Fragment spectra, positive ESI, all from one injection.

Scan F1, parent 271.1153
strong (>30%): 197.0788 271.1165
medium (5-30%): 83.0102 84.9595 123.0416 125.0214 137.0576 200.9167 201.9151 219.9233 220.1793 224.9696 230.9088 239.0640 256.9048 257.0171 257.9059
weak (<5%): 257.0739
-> Ion formula C11H20NaO6+; adduct and structure open. This ion alone may not settle the call. Elutes at 7.6 min.

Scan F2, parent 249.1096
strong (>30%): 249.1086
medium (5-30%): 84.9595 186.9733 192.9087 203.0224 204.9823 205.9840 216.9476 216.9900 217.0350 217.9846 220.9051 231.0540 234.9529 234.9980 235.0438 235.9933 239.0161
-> Ion formula probably C12H18NaO4+. This ion alone may not settle the call. Some main peaks are unassigned, so the spectrum may be mixed. Elutes at 7.7 min.

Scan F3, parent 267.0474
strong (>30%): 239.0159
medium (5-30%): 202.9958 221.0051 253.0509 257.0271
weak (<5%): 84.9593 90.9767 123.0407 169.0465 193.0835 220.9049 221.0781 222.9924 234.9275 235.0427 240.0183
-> Losses from the precursor: C2H4 to 239.0159, C2H6O to 221.0051. Formula candidates: C10H12NaO7+ (41% of fragment height); C16H11O2S+ (36% of fragment height). Elutes at 7.7 min.

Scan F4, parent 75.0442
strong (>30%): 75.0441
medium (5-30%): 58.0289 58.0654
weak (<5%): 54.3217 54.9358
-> Ion formula probably C3H7O2+. Elutes at 7.7 min.

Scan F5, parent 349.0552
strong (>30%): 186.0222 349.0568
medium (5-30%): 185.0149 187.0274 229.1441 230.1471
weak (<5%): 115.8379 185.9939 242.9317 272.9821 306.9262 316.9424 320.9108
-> Ion formula probably C16H14N4NaS2+. This ion alone may not settle the call. Elutes at 7.7 min.

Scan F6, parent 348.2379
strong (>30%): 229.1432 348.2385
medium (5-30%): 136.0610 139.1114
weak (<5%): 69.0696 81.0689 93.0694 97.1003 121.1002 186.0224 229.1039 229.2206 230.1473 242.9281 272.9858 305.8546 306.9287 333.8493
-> Formula candidates: C17H34NO6+ (39% of fragment height). Elutes at 7.8 min.

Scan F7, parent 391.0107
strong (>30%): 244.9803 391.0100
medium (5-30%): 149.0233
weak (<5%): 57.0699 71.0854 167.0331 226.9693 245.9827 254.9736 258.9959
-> Formula candidates: C11H12N4O8PS+ (92% of fragment height). Elutes at 7.8 min.

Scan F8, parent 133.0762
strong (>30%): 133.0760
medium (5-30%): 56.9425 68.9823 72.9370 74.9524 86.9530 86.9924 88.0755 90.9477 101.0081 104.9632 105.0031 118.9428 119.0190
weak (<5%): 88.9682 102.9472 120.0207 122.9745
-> Ion formula probably C8H9N2+. This spectrum alone may not be enough to confirm it. Elutes at 7.8 min.

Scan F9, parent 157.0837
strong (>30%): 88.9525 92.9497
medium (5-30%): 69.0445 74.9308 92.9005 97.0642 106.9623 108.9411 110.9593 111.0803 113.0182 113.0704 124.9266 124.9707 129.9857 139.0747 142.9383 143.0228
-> Ion formula probably C6H14NaO3+. This spectrum alone may not be enough to confirm it. Elutes at 7.8 min.

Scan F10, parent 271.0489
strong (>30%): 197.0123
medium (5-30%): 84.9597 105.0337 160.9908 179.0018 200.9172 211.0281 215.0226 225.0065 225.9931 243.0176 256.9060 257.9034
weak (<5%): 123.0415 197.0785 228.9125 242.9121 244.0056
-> Losses from the precursor: C2H4 to 243.0176, C2H6O to 225.0065. Elutes at 7.9 min.

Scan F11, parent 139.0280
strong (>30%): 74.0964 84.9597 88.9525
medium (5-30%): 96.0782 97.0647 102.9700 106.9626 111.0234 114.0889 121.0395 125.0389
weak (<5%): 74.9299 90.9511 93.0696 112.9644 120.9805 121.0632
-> No confident match or formula. Elutes at 7.9 min.

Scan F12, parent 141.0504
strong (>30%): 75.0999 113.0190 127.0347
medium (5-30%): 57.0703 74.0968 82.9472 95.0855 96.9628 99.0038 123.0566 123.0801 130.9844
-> Losses from the precursor: C2H4 to 113.0190, C3H6 to 99.0038. Elutes at 8.0 min.

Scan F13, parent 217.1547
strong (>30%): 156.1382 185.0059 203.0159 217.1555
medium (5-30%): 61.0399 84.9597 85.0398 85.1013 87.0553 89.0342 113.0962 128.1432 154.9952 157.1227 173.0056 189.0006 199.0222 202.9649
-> Peaks explained: 156.1382 C9H18NO+, 128.1432 C8H18N+, 89.0342 C2H5N2O2+, 87.0553 C3H7N2O+. Ion formula probably C10H21N2O3+. Elutes at 8.0 min.

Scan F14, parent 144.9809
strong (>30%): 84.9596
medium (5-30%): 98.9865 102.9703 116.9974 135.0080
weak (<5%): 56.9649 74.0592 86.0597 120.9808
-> Likely inorganic or metal-containing ion. Elutes at 8.0 min.

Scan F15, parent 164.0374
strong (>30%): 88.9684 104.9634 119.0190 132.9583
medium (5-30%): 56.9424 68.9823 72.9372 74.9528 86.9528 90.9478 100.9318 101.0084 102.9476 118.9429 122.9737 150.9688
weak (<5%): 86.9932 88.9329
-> Likely metal adduct ion. Elutes at 8.1 min.

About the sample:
Sample origin: Mus musculus
Mass spectrometer: Q Exactive HF
Study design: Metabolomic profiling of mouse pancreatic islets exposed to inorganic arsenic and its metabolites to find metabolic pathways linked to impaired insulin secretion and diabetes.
Sample metadata: material: pancreatic islets
Title: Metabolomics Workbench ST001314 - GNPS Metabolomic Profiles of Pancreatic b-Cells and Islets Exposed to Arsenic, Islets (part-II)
